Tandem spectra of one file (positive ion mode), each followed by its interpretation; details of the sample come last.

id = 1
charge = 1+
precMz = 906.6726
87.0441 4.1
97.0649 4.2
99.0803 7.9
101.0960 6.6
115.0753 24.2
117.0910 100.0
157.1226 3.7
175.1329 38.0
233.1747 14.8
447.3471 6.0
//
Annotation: Likely CC(O)COC(C)COC(C)COC(C)COC(C)COC(C)COC(C)COC(C)COC(C)COC(C)COC(C)COC(C)COC(C)COC(C)COC(C)CO (C45H92O16, [M+NH4]+). Likely class: Organooxygen compounds. tR 5.3 min.
Ranked candidates for C45H92O16 [M+NH4]+: CC(O)COC(C)COC(C)COC(C)COC(C)COC(C)COC(C)COC(C)COC(C)COC(C)COC(C)COC(C)COC(C)COC(C)COC(C)CO (77%) | other (23%)
Peaks: 447.3471 = C28H47O4+ | 233.1747 = C12H25O4+ | 175.1329 = C9H19O3+ | 117.0910 = C6H13O2+ | 115.0753 = C6H11O2+ | 101.0960 = C6H13O+ | 99.0803 = C6H11O+ | 97.0649 = C6H9O+ | 87.0441 = C4H7O2+

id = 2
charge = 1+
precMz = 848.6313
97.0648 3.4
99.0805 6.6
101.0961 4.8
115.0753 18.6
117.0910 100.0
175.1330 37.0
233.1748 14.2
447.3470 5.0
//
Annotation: Likely CC(O)COC(C)COC(C)COC(C)COC(C)COC(C)COC(C)COC(C)COC(C)COC(C)COC(C)COC(C)COC(C)COC(C)CO (C42H86O15, [M+NH4]+). Likely class: Organooxygen compounds. tR 5.2 min.
Ranked candidates for C42H86O15 [M+NH4]+: CC(O)COC(C)COC(C)COC(C)COC(C)COC(C)COC(C)COC(C)COC(C)COC(C)COC(C)COC(C)COC(C)COC(C)CO (78%) | other (22%)
Peaks: 447.3470 = C28H47O4+ | 233.1748 = C12H25O4+ | 175.1330 = C9H19O3+ | 117.0910 = C6H13O2+ | 115.0753 = C6H11O2+ | 101.0961 = C6H13O+ | 99.0805 = C6H11O+

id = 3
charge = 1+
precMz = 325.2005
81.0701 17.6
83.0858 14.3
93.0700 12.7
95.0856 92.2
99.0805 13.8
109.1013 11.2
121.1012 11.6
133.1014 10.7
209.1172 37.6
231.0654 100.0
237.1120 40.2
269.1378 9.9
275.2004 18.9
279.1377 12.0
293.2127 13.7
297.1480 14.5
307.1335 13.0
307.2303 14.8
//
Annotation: Ion C18H29O5+, likely [M+H]+ of C18H28O5; structure open. A better scan would help confirm this. tR 5.1 min.
Peaks: 269.1378 = C14H21O5+ (C4H8 lost) | 237.1120 = C13H17O4+ (C5H12O lost) | 209.1172 = C12H17O3+ (C6H12O2 lost) | 133.1014 = C10H13+ (C8H16O5 lost) | 109.1013 = C8H13+ | 99.0805 = C6H11O+ | 95.0856 = C7H11+ | 93.0700 = C7H9+ | 83.0858 = C6H11+ | 81.0701 = C6H9+

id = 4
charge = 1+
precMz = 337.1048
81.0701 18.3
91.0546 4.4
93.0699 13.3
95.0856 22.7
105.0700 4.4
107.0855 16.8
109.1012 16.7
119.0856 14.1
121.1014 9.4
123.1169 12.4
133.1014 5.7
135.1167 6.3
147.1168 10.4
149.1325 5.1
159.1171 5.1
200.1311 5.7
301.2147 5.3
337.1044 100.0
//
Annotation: Ion C18H18NaO5+, likely [M+Na]+ of C18H18O5; structure open. tR 5.0 min.
Peaks: 337.1044 = C18H18NaO5+ (precursor) | 159.1171 = C12H15+ (C6H3NaO5 lost) | 147.1168 = C11H15+ (C7H3NaO5 lost) | 135.1167 = C10H15+ | 133.1014 = C10H13+ | 119.0856 = C9H11+ | 109.1012 = C8H13+ | 107.0855 = C8H11+ | 105.0700 = C8H9+ | 95.0856 = C7H11+ | 93.0699 = C7H9+ | 91.0546 = C7H7+ | 81.0701 = C6H9+

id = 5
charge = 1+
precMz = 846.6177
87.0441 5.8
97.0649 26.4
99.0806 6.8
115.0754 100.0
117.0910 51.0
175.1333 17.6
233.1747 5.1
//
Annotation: Best ion formula, uncertain: C42H88NO15+. tR 5.2 min.
Ranked candidates for C42H84O15 [M+NH4]+: CC(O)COC(C)COC(C)COC(C)COC(C)COC(C)COC(C)COC(C)COC(C)COC(C)COC(C)COC(C)COC(C)COCC1CO1 (in silico) (15%) | other (85%)
Peaks: 233.1747 = C12H25O4+ | 175.1333 = C9H19O3+ | 117.0910 = C6H13O2+ | 115.0754 = C6H11O2+ | 99.0806 = C6H11O+ | 97.0649 = C6H9O+ | 87.0441 = C4H7O2+

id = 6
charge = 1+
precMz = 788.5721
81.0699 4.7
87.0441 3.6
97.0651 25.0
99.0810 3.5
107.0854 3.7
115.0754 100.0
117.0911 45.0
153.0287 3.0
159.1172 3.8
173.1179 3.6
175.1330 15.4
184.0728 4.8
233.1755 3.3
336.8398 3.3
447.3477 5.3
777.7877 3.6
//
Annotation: Best ion formula, uncertain: C39H82NO14+. tR 5.2 min.
Ranked candidates for C39H78O14 [M+NH4]+: CC(O)COC(C)COC(C)COC(C)COC(C)COC(C)COC(C)COC(C)COC(C)COC(C)COC(C)COC(C)COCC1CO1 (in silico) (16%) | other (84%)
Peaks: 175.1330 = C9H19O3+ | 117.0911 = C6H13O2+ | 115.0754 = C6H11O2+ | 97.0651 = C6H9O+ | 81.0699 = C6H9+

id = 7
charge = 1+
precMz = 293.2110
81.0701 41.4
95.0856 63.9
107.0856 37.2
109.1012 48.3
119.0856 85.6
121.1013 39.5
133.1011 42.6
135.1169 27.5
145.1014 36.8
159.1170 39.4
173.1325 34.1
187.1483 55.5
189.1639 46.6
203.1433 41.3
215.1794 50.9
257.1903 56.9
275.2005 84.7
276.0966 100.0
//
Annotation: Neutral losses: H2O to 275.2005, 2 H2O to 257.1903. Fragments with one fitting formula: 173.1325 C13H17+, 159.1170 C12H15+, 145.1014 C11H13+, 135.1169 C10H15+, 133.1011 C10H13+, 119.0856 C9H11+, 109.1012 C8H13+, 107.0856 C8H11+, 95.0856 C7H11+, 81.0701 C6H9+. Formula: undetermined. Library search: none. tR 5.1 min.

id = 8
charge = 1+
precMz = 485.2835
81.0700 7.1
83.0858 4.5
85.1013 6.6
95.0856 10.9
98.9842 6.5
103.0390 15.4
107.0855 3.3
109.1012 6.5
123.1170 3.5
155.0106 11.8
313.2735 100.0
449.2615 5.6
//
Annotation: A weak lead: LPG 16:0, C22H45O9P, [M+H]+. A better scan would help confirm this. tR 5.1 min.
Peaks: 313.2735 = C19H37O3+ (C3H9O6P lost) | 155.0106 = C3H8O5P+ | 109.1012 = C8H13+ | 103.0390 = C4H7O3+ | 98.9842 = H4O4P+ | 95.0856 = C7H11+ | 85.1013 = C6H13+ | 83.0858 = C6H11+ | 81.0700 = C6H9+

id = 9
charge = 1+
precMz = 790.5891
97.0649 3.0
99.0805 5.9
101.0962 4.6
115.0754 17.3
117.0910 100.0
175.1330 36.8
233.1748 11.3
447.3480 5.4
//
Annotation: Likely CC(O)COC(C)COC(C)COC(C)COC(C)COC(C)COC(C)COC(C)COC(C)COC(C)COC(C)COC(C)COC(C)CO (C39H80O14, [M+NH4]+). Likely class: Organooxygen compounds. tR 5.1 min.
Ranked candidates for C39H80O14 [M+NH4]+: CC(O)COC(C)COC(C)COC(C)COC(C)COC(C)COC(C)COC(C)COC(C)COC(C)COC(C)COC(C)COC(C)CO (76%) | other (24%)
Peaks: 233.1748 = C12H25O4+ | 175.1330 = C9H19O3+ | 117.0910 = C6H13O2+ | 115.0754 = C6H11O2+ | 101.0962 = C6H13O+ | 99.0805 = C6H11O+

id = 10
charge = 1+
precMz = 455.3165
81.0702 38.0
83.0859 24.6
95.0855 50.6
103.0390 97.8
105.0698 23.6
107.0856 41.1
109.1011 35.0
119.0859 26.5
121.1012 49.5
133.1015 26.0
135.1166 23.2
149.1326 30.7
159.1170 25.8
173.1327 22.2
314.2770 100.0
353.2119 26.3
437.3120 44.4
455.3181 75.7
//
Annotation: The ion is C29H43O4+. A better scan would help confirm this. tR 5.0 min.
Peaks: 455.3181 = C29H43O4+ (precursor) | 353.2119 = C23H29O3+ (C6H14O lost) | 173.1327 = C13H17+ | 159.1170 = C12H15+ | 149.1326 = C11H17+ | 135.1166 = C10H15+ | 133.1015 = C10H13+ | 119.0859 = C9H11+ | 109.1011 = C8H13+ | 107.0856 = C8H11+ | 105.0698 = C8H9+ | 103.0390 = C4H7O3+ | 95.0855 = C7H11+ | 83.0859 = C6H11+ | 81.0702 = C6H9+

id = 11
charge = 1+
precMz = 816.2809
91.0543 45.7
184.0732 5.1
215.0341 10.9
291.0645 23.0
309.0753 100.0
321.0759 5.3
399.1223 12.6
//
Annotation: Best ion formula, uncertain: C50H42NO10+. tR 5.3 min.
Ranked candidates for C50H38O10 [M+NH4]+: O=C(Cc1ccccc1)Oc1c(OC(=O)Cc2ccccc2)c(-c2ccc(O)cc2)c(OC(=O)Cc2ccccc2)c(OC(=O)Cc2ccccc2)c1-c1ccc(O)cc1 (45%) | other (55%)
Peaks: 399.1223 = C25H19O5+ | 321.0759 = C19H13O5+ | 309.0753 = C18H13O5+ | 291.0645 = C18H11O4+ | 215.0341 = C12H7O4+ | 91.0543 = C7H7+

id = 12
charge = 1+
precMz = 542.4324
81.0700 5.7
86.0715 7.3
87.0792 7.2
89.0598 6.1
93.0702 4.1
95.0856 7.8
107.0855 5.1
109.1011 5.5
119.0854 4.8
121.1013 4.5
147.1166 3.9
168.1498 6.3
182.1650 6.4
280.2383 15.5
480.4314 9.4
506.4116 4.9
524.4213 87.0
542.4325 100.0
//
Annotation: Neutral losses: H2O to 524.4213. Fragments with one fitting formula: 119.0854 C9H11+, 109.1011 C8H13+, 107.0855 C8H11+, 95.0856 C7H11+, 89.0598 C4H9O2+, 81.0700 C6H9+. Candidate ion formulas, none certain: C33H56N3O3+ (score 0.46, explains 100%). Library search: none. tR 5.2 min.

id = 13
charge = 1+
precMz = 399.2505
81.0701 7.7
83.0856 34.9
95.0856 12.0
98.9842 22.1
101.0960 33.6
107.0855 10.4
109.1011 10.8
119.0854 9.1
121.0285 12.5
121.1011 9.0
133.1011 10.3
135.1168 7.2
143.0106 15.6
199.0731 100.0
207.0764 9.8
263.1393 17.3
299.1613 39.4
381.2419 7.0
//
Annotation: Likely Tri(butoxyethyl)phosphate, CCCCOCCOP(=O)(OCCOCCCC)OCCOCCCC (C18H39O7P, [M+H]+). Likely class: Organic phosphoric acids and derivatives. tR 5.3 min.
Ranked candidates for C18H39O7P [M+H]+: Tri(butoxyethyl)phosphate, CCCCOCCOP(=O)(OCCOCCCC)OCCOCCCC (82%) | other (18%)
Peaks: 381.2419 = C18H38O6P+ (H2O lost) | 299.1613 = C12H28O6P+ (*OP(=O)(OCCOCCCC)OCCOCCCC) | 199.0731 = C6H16O5P+ | 143.0106 = C2H8O5P+ | 135.1168 = C10H15+ | 133.1011 = C10H13+ | 121.0285 = C7H5O2+ | 119.0854 = C9H11+ | 109.1011 = C8H13+ | 107.0855 = C8H11+ | 101.0960 = C6H13O+ (*CCOCCCC) | 98.9842 = H4O4P+ | 95.0856 = C7H11+ | 83.0856 = C6H11+ | 81.0701 = C6H9+

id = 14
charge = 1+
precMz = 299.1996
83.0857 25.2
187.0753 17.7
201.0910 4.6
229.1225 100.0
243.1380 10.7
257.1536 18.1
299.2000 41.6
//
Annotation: Ion C20H27O2+, likely [M+H]+ of C20H26O2; structure open. tR 5.1 min.
Ranked candidates for C20H26O2 [M+H]+: CC(C)=CCCc1c(C)ccc2cc(C(C)C)c(O)c(O)c12 (21%) | Cc1ccc2cc(C(C)C)c(O)c3c2c1CCCC(C)(C)O3 (18%) | Cc1c2c(cc3cc(C(C)C)c(O)c(O)c13)C(C)(C)CCC2 (7%) | CC(C)c1cc2c(c3c1OCO3)C1(C)CCCC(C)(C)C1=C2 (5%) | CC(C)c1c(O)ccc2c1C(=O)C=C1C(C)(C)CCCC12C (4%) | other (45%)
Peaks: 299.2000 = C20H27O2+ (precursor) | 257.1536 = C17H21O2+ (C3H6 lost) | 243.1380 = C16H19O2+ (C4H8 lost) | 229.1225 = C15H17O2+ (C5H10 lost) | 201.0910 = C13H13O2+ (C7H14 lost) | 187.0753 = C12H11O2+ (C8H16 lost) | 83.0857 = C6H11+

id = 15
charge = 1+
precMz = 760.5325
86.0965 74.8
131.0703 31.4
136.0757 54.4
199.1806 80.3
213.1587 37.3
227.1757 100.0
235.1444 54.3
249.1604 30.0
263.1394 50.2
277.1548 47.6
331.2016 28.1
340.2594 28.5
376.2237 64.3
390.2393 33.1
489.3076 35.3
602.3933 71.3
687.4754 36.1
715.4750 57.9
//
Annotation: Neutral losses: C2H7N to 715.4750. Fragments with one fitting formula: 86.0965 C5H12N+. Formula: undetermined. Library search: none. tR 5.0 min.

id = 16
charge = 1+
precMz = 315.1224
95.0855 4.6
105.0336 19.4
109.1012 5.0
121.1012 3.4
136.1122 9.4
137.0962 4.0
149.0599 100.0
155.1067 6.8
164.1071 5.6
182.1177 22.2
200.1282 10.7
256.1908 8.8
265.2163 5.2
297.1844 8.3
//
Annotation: Likely Diethylene glycol dibenzoate, O=C(OCCOCCOC(=O)c1ccccc1)c1ccccc1 (C18H18O5, [M+H]+). tR 5.0 min.
Ranked candidates for C18H18O5 [M+H]+: Diethylene glycol dibenzoate, O=C(OCCOCCOC(=O)c1ccccc1)c1ccccc1 (83%) | other (17%)
Peaks: 149.0599 = C9H9O2+ (*CCOC(=O)c1ccccc1) | 109.1012 = C8H13+ | 105.0336 = C7H5O+ benzoyl | 95.0855 = C7H11+

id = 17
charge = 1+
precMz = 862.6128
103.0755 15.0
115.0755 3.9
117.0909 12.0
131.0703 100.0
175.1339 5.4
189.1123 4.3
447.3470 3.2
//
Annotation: Best ion formula, uncertain: C42H88NO16+. tR 5.2 min.
Ranked candidates for C42H84O16 [M+NH4]+: CC(O)COC(C)COC(C)COC(C)COC(C)COC(C)COC(C)COC(C)COC(C)COC(C)COC(C)COC(C)COC(C)COC(C)C(=O)O (in silico) (8%) | CC(O)COC(C)COC(C)COC(C)COC(C)COC(C)COC(C)COC(C)COC(C)COC(C)COC(C)COC(C)COC(C)COCCC(=O)O (5%) | other (87%)
Peaks: 189.1123 = C9H17O4+ | 175.1339 = C9H19O3+ | 131.0703 = C6H11O3+ | 117.0909 = C6H13O2+ | 103.0755 = C5H11O2+

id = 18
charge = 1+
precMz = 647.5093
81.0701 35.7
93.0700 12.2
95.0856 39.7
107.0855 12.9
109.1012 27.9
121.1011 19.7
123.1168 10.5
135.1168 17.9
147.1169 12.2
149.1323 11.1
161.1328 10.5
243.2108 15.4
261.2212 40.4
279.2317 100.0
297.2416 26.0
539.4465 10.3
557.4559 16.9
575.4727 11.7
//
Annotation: Candidate ion formulas, none certain: C36H71O9+ (score 0.60, explains 93%); C35H72N2O6P+ (score 0.10, explains 100%). Top candidate: [M+H]+ of C36H70O9. Under C36H71O9+: assigned ions: 557.4559 C36H61O4+, 297.2416 C18H33O3+, 279.2317 C18H31O2+, 261.2212 C18H29O+, 243.2108 C18H27+, 161.1328 C12H17+, 149.1323 C11H17+, 147.1169 C11H15+, 135.1168 C10H15+, 123.1168 C9H15+, 109.1012 C8H13+, 107.0855 C8H11+, 95.0856 C7H11+, 93.0700 C7H9+, 81.0701 C6H9+. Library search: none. tR 5.1 min.

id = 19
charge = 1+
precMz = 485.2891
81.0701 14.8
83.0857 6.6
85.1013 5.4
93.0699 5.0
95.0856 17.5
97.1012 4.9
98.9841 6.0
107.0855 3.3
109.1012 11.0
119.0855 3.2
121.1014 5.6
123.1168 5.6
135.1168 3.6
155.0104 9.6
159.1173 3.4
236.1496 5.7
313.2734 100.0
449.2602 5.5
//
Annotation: A weak lead: LPG 16:0, C22H45O9P, [M+H]+. tR 5.1 min.
Peaks: 313.2734 = C19H37O3+ (C3H9O6P lost) | 155.0104 = C3H8O5P+ | 123.1168 = C9H15+ | 109.1012 = C8H13+ | 98.9841 = H4O4P+ | 97.1012 = C7H13+ | 95.0856 = C7H11+ | 93.0699 = C7H9+ | 85.1013 = C6H13+ | 83.0857 = C6H11+ | 81.0701 = C6H9+

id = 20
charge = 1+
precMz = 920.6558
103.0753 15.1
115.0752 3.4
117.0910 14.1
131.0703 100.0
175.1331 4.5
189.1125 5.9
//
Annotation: Best ion formula, uncertain: C45H94NO17+. tR 5.3 min.
Ranked candidates for C45H90O17 [M+NH4]+: CC(O)COC(C)COC(C)COC(C)COC(C)COC(C)COC(C)COC(C)COC(C)COC(C)COC(C)COC(C)COC(C)COC(C)COC(C)C(=O)O (in silico) (12%) | CC(O)COC(C)COC(C)COC(C)COC(C)COC(C)COC(C)COC(C)COC(C)COC(C)COC(C)COC(C)COC(C)COC(C)COCCC(=O)O (5%) | other (83%)
Peaks: 189.1125 = C9H17O4+ | 175.1331 = C9H19O3+ | 131.0703 = C6H11O3+ | 117.0910 = C6H13O2+ | 103.0753 = C5H11O2+

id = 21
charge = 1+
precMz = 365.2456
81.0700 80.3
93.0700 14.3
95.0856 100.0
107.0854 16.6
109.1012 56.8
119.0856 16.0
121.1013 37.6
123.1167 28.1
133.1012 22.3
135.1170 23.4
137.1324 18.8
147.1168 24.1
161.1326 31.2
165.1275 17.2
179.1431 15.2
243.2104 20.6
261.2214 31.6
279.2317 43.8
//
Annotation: Fragments with one fitting formula: 161.1326 C12H17+, 147.1168 C11H15+, 137.1324 C10H17+, 135.1170 C10H15+, 133.1012 C10H13+, 123.1167 C9H15+, 119.0856 C9H11+, 109.1012 C8H13+, 107.0854 C8H11+, 95.0856 C7H11+, 93.0700 C7H9+, 81.0700 C6H9+. Candidate ion formulas, none certain: C25H33O2+ (score 0.33, explains 100%); C18H38O5P+ (score 0.13, explains 96%). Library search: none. tR 5.1 min.

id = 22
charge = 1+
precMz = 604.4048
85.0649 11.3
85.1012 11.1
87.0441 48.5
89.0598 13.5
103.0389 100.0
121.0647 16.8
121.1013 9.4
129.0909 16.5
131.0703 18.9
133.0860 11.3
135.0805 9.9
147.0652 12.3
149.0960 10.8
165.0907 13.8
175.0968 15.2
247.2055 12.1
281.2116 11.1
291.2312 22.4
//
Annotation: Tentatively CCCCCCCCCc1ccc(OCCOCCOCCOCCOCCOCCOCCOCC(=O)O)cc1 or a related isomer (C31H54O10, [M+NH4]+). Likely class: Phenol ethers. tR 5.4 min.
Ranked candidates for C31H54O10 [M+NH4]+: CCCCCCCCCc1ccc(OCCOCCOCCOCCOCCOCCOCCOCC(=O)O)cc1 (39%) | CCC(C)CCC(CC)c1ccc(OCCOCCOCCOCCOCCOCCOCCOCC(=O)O)cc1 (5%) | CCCCCCC(C)(C)c1ccc(OCCOCCOCCOCCOCCOCCOCCOCC(=O)O)cc1 (in silico) (3%) | other (53%)
Peaks: 291.2312 = C19H31O2+ | 281.2116 = C17H29O3+ | 247.2055 = C17H27O+ | 175.0968 = C8H15O4+ | 165.0907 = C10H13O2+ | 149.0960 = C10H13O+ | 147.0652 = C6H11O4+ | 135.0805 = C9H11O+ | 133.0860 = C6H13O3+ | 131.0703 = C6H11O3+ | 129.0909 = C7H13O2+ | 121.0647 = C8H9O+ | 103.0389 = C4H7O3+ | 89.0598 = C4H9O2+ | 87.0441 = C4H7O2+ | 85.1012 = C6H13+ | 85.0649 = C5H9O+

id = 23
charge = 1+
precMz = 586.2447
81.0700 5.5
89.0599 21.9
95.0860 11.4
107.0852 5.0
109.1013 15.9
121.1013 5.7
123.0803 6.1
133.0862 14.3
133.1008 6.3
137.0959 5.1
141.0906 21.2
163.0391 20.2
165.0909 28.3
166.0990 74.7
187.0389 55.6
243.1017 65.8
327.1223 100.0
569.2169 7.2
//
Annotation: Fragments with one fitting formula: 133.1008 C10H13+, 109.1013 C8H13+, 95.0860 C7H11+, 89.0599 C4H9O2+, 81.0700 C6H9+. Possible markers: 89.0599 (polyethylene glycol unit). Candidate ion formulas, none certain: C34H36NO8+ (score 0.20, explains 100%). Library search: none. tR 5.2 min.

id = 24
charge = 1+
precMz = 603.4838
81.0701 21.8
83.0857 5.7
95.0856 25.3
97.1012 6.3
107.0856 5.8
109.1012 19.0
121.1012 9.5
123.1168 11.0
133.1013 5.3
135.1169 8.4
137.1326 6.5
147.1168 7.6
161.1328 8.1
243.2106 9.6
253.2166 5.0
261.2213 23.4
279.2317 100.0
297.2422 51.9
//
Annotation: Ion C34H67O8+, likely [M+H]+ of C34H66O8; structure open. Likely class: Fatty Acyls. tR 5.1 min.
Peaks: 297.2422 = C18H33O3+ | 279.2317 = C18H31O2+ | 261.2213 = C18H29O+ | 253.2166 = C16H29O2+ | 243.2106 = C18H27+ | 161.1328 = C12H17+ | 147.1168 = C11H15+ | 137.1326 = C10H17+ | 135.1169 = C10H15+ | 133.1013 = C10H13+ | 123.1168 = C9H15+ | 109.1012 = C8H13+ | 107.0856 = C8H11+ | 97.1012 = C7H13+ | 95.0856 = C7H11+ | 83.0857 = C6H11+ | 81.0701 = C6H9+

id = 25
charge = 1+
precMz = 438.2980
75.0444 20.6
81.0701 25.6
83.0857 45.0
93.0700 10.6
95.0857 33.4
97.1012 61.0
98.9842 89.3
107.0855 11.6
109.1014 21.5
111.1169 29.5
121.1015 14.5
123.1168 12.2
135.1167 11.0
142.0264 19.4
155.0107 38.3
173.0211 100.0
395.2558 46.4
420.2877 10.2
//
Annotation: A weak lead: LPE O-16:1, C21H44NO6P, [M+H]+. tR 5.0 min.
Peaks: 420.2877 = C21H43NO5P+ (H2O lost) | 395.2558 = C19H40O6P+ (C2H5N lost) | 173.0211 = C3H10O6P+ | 155.0107 = C3H8O5P+ | 142.0264 = C2H9NO4P+ | 135.1167 = C10H15+ | 123.1168 = C9H15+ | 111.1169 = C8H15+ | 109.1014 = C8H13+ | 107.0855 = C8H11+ | 98.9842 = H4O4P+ | 97.1012 = C7H13+ | 95.0857 = C7H11+ | 93.0700 = C7H9+ | 83.0857 = C6H11+ | 81.0701 = C6H9+ | 75.0444 = C3H7O2+

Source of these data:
Listed for the study as a whole: Pseudomonas, Bacillus, Melon
MS platform: Q Exactive
Study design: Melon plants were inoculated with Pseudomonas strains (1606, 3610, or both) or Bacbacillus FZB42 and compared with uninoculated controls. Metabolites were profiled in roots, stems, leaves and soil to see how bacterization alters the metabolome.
This injection: treatment: uninoculated control; material: soil
Data set: bacterized plants
